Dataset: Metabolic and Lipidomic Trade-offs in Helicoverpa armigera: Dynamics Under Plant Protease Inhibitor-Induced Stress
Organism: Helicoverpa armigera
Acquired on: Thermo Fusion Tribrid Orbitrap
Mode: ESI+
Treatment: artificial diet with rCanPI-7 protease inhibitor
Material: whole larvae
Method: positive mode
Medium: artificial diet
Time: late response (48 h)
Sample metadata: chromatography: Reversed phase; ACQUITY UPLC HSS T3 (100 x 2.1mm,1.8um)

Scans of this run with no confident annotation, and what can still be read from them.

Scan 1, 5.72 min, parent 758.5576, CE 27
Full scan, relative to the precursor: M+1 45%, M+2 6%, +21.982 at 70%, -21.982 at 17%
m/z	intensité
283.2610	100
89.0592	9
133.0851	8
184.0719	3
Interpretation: Likely CCCCCCCCCCCCCCCC(=O)OCCOCCOCCOCCOCCOCCOCCOCCOCCOCCOCCO or a close isomer (C38H76O13, [M+NH4]+). Class: Fatty Acyls. (p = 0.71).
Candidates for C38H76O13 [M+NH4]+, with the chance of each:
  0.71 CCCCCCCCCCCCCCCC(=O)OCCOCCOCCOCCOCCOCCOCCOCCOCCOCCOCCO
  0.29 other
Assigned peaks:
  283.2610 = C18H35O2+
  133.0851 = C6H13O3+
  89.0592 = C4H9O2+

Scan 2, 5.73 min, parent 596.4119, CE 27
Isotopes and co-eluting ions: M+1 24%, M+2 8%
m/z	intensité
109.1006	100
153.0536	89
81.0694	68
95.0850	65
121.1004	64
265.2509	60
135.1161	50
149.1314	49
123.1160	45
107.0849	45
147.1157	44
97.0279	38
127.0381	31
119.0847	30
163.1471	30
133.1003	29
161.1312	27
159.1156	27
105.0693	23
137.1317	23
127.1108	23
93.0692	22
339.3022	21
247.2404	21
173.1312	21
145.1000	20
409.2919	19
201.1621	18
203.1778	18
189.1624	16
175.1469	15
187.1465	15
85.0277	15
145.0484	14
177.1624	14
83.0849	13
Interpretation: Tentative composition C33H58NO8+. (p = 0.67).
Assigned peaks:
  409.2919 = C24H41O5+ (loss of C9H17NO3)
  339.3022 = C25H39+
  265.2509 = C18H33O+
  247.2404 = C18H31+
  203.1778 = C15H23+
  201.1621 = C15H21+
  189.1624 = C14H21+
  187.1465 = C14H19+
  177.1624 = C13H21+
  175.1469 = C13H19+
  173.1312 = C13H17+
  163.1471 = C12H19+
  161.1312 = C12H17+
  159.1156 = C12H15+
  153.0536 = C8H9O3+
  149.1314 = C11H17+
  147.1157 = C11H15+
  145.1000 = C11H13+
  145.0484 = C6H9O4+
  137.1317 = C10H17+
  135.1161 = C10H15+
  133.1003 = C10H13+
  127.1108 = C8H15O+
  127.0381 = C6H7O3+
  123.1160 = C9H15+
  121.1004 = C9H13+
  119.0847 = C9H11+
  109.1006 = C8H13+
  107.0849 = C8H11+
  105.0693 = C8H9+
  97.0279 = C5H5O2+
  95.0850 = C7H11+
  93.0692 = C7H9+
  85.0277 = C4H5O2+
  83.0849 = C6H11+
  81.0694 = C6H9+

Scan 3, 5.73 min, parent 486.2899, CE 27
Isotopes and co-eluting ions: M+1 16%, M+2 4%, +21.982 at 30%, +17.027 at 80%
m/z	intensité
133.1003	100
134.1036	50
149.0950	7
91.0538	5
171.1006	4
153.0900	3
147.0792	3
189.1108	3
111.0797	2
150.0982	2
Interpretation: [M+H]+ of C29H40O6; best candidate, uncertain: CCCc1ccc(C2OC(C(O)CO)C3OC(c4ccc(CCC)cc4)OC(CCC)C3O2)cc1. The selected precursor is its M+1 isotope peak. (p = 0.54)

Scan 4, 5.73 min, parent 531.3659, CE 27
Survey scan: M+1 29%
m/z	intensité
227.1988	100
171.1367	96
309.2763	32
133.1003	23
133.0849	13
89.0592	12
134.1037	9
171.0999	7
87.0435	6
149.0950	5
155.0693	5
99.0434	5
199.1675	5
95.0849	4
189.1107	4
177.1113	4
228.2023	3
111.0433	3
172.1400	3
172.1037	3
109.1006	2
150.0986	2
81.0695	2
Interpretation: Fragments with one fitting formula: 133.1003 C10H13+, 89.0592 C4H9O2+, 87.0435 C4H7O2+. Tentative formulas, best first: C27H51N2O8+ (92% of fragment height).

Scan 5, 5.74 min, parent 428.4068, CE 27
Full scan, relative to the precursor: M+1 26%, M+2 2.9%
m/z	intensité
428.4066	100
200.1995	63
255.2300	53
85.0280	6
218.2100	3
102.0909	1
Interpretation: Tentative composition C26H54NO3+. (p = 0.58).
Assigned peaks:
  428.4066 = precursor
  255.2300 = C16H31O2+ (loss of C10H23NO)
  218.2100 = C12H28NO2+
  200.1995 = C12H26NO+
  85.0280 = C4H5O2+

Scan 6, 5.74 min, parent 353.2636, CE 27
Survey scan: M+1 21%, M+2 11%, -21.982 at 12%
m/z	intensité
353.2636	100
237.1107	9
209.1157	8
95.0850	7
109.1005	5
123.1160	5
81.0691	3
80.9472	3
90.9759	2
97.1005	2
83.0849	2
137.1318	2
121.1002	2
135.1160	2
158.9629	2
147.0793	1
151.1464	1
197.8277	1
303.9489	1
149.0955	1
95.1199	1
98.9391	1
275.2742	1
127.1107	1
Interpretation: Tentative composition C19H38NaO4+. (p = 0.71).
Assigned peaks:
  353.2636 = precursor
  151.1464 = C11H19+
  149.0955 = C10H13O+
  137.1318 = C10H17+
  135.1160 = C10H15+
  127.1107 = C8H15O+
  123.1160 = C9H15+
  121.1002 = C9H13+
  109.1005 = C8H13+
  97.1005 = C7H13+
  95.0850 = C7H11+
  83.0849 = C6H11+
  81.0691 = C6H9+

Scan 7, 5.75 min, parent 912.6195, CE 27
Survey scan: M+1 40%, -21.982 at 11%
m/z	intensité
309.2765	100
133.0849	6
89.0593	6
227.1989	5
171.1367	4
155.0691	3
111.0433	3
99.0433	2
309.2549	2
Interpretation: C46H90NO16+; most likely C46H86O16 as [M+NH4]+. No structure assigned. (p = 0.81).
Candidates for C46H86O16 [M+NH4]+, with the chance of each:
  0.16 CCCCCCCCC=CCCCCCCCC(=O)OCCOCCOCCOCCOCCOCCOCCOCCOCCOCCOCCOC(=O)CCCCC(=O)O (in silico)
  0.84 other
Assigned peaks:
  309.2765 = C20H37O2+
  227.1989 = C14H27O2+
  133.0849 = C6H13O3+
  89.0593 = C4H9O2+

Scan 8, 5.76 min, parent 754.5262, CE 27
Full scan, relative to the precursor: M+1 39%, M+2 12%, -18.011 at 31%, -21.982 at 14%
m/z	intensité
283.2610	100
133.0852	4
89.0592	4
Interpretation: C38H76NO13+; most likely C38H72O13 as [M+NH4]+. No structure assigned. (p = 0.80).
Candidates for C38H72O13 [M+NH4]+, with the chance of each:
  0.10 CCCCCCCCCCCCCCCC(=O)OCCOCCOCCOCCOCCOCCOCCOCCOC(=O)CCCCC(=O)O
  0.90 other
Assigned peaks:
  283.2610 = C18H35O2+

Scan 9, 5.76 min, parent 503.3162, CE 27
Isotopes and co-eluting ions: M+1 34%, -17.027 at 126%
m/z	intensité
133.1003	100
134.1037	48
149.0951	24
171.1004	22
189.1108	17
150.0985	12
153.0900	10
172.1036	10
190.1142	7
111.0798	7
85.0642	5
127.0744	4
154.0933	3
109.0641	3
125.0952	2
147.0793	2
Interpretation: Likely CCCc1ccc(C2OC(C(O)CO)C3OC(c4ccc(CCC)cc4)OC(CCC)C3O2)cc1 (C29H40O6, [M+NH4]+). Class: Benzene and substituted derivatives. The selected precursor is its M+1 isotope peak. (p = 0.75)

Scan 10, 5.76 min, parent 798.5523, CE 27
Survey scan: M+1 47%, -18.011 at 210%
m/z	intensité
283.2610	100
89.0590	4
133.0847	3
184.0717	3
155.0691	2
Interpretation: C40H80NO14+; most likely C40H76O14 as [M+NH4]+. No structure assigned. (p = 0.76).
Candidates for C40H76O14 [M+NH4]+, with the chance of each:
  0.17 CCCCCCCCCCCCCCCC(=O)OCCOCCOCCOCCOCCOCCOCCOCCOCCOC(=O)CCCCC(=O)O
  0.83 other
Assigned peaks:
  283.2610 = C18H35O2+

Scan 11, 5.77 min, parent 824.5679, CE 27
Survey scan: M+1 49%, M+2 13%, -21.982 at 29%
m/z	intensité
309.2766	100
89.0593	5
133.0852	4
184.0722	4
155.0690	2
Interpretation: Tentative composition C42H82NO14+. (p = 0.60).
Assigned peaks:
  309.2766 = C20H37O2+
  133.0852 = C6H13O3+
  89.0593 = C4H9O2+

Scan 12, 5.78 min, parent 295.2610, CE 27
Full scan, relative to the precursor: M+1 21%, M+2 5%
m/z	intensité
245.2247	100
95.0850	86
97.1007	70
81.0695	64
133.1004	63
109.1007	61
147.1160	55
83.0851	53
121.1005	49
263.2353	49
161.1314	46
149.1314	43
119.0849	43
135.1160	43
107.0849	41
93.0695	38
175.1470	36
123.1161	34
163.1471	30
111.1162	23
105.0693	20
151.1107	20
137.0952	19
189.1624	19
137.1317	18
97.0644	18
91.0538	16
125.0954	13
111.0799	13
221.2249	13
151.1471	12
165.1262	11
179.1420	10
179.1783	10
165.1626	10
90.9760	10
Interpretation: C19H35O2+; most likely C19H34O2 as [M+H]+. No structure assigned. Class: Fatty Acyls. (p = 0.83).
Assigned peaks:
  263.2353 = C18H31O+ (loss of CH4O)
  245.2247 = C18H29+ (loss of CH6O2)
  221.2249 = C16H29+ (loss of C3H6O2)
  179.1783 = C13H23+ (loss of C6H12O2)
  179.1420 = C12H19O+ (loss of C7H16O)
  165.1626 = C12H21+ (loss of C7H14O2)
  165.1262 = C11H17O+ (loss of C8H18O)
  163.1471 = C12H19+ (loss of C7H16O2)
  161.1314 = C12H17+ (loss of C7H18O2)
  151.1471 = C11H19+ (loss of C8H16O2)
  151.1107 = C10H15O+ (loss of C9H20O)
  149.1314 = C11H17+ (loss of C8H18O2)
  147.1160 = C11H15+ (loss of C8H20O2)
  137.1317 = C10H17+ (loss of C9H18O2)
  137.0952 = C9H13O+ (loss of C10H22O)
  135.1160 = C10H15+ (loss of C9H20O2)
  133.1004 = C10H13+ (loss of C9H22O2)
  125.0954 = C8H13O+ (loss of C11H22O)
  123.1161 = C9H15+ (loss of C10H20O2)
  121.1005 = C9H13+ (loss of C10H22O2)
  119.0849 = C9H11+ (loss of C10H24O2)
  111.1162 = C8H15+ (loss of C11H20O2)
  111.0799 = C7H11O+ (loss of C12H24O)
  109.1007 = C8H13+ (loss of C11H22O2)
  107.0849 = C8H11+ (loss of C11H24O2)
  105.0693 = C8H9+ (loss of C11H26O2)
  97.1007 = C7H13+ (loss of C12H22O2)
  97.0644 = C6H9O+ (loss of C13H26O)
  95.0850 = C7H11+
  93.0695 = C7H9+
  91.0538 = C7H7+
  83.0851 = C6H11+
  81.0695 = C6H9+

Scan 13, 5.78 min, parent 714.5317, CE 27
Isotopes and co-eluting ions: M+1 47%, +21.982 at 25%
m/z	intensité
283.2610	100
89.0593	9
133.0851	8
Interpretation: [M+NH4]+ of C36H72O12; a weak lead is CCCCCCCCCCCCCCCC(=O)OCCOCCOCCOCCOCCOCCOCCOCCOCCOCCO or something close to it. Class: Fatty Acyls. (p = 0.51).
Candidates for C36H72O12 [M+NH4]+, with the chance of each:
  0.51 CCCCCCCCCCCCCCCC(=O)OCCOCCOCCOCCOCCOCCOCCOCCOCCOCCO
  0.49 other
Assigned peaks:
  283.2610 = C18H35O2+
  133.0851 = C6H13O3+
  89.0593 = C4H9O2+

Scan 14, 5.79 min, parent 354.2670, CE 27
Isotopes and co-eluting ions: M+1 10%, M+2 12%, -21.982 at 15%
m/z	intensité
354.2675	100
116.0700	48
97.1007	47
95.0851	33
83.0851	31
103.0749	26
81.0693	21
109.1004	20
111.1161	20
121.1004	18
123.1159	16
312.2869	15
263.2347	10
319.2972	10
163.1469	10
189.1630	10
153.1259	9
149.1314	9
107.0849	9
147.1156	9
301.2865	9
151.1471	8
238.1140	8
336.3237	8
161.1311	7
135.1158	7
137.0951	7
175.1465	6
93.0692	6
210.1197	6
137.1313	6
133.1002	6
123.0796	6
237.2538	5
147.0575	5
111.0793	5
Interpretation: Fragments with one fitting formula: 163.1469 C12H19+, 161.1311 C12H17+, 151.1471 C11H19+, 149.1314 C11H17+, 147.1156 C11H15+, 137.1313 C10H17+, 135.1158 C10H15+, 133.1002 C10H13+, 123.1159 C9H15+, 121.1004 C9H13+, 116.0700 C5H10NO2+, 111.1161 C8H15+, 109.1004 C8H13+, 107.0849 C8H11+, 97.1007 C7H13+, 95.0851 C7H11+, 93.0692 C7H9+, 83.0851 C6H11+, 81.0693 C6H9+.

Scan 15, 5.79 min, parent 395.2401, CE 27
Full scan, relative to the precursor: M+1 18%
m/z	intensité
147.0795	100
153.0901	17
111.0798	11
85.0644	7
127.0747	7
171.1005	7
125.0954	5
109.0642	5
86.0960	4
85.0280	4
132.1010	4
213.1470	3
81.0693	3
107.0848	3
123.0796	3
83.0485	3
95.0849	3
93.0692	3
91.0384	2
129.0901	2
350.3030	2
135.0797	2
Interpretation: Tentative formulas, best first: C17H35N2O8+ (100% of fragment height).

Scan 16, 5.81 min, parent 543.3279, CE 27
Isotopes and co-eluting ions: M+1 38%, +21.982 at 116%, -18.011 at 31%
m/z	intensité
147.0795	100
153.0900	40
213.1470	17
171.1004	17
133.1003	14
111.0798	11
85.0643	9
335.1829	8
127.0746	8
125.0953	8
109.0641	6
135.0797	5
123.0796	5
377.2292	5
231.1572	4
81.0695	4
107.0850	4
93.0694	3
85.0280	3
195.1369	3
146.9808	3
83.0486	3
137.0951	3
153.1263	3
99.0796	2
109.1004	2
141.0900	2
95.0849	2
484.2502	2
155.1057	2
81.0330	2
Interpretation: Fragments with one fitting formula: 133.1003 C10H13+. Tentative formulas, best first: C27H47N2O9+ (100% of fragment height).
